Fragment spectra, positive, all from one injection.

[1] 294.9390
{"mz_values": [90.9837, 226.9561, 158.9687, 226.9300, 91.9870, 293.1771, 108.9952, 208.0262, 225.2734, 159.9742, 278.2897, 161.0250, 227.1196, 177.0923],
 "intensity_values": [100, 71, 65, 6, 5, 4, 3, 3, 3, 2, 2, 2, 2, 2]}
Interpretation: Likely inorganic or metal-containing ion. Confidence 0.80. Elutes at 10.1 min.

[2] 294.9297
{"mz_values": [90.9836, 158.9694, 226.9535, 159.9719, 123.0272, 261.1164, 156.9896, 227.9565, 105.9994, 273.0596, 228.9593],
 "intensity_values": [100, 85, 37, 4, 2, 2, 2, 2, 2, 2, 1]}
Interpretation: Likely inorganic or metal-containing ion. A better scan would help confirm this. Confidence 0.68. Elutes at 10.2 min.

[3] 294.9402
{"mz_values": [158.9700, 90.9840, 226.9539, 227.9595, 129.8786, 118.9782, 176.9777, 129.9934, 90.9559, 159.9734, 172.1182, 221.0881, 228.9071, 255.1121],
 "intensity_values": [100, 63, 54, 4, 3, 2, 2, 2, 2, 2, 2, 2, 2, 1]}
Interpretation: Likely inorganic or metal-containing ion. Confidence 0.80. Elutes at 10.1 min.

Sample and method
Species: Homo sapiens
Instrument: impact
Study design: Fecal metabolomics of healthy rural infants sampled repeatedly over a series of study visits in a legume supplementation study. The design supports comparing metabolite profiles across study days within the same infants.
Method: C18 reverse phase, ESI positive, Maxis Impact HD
Clinical group: healthy
Material: feces
Extract: ethanol-water (9:1)
Time: day 2
Study: Malawi Legume Study
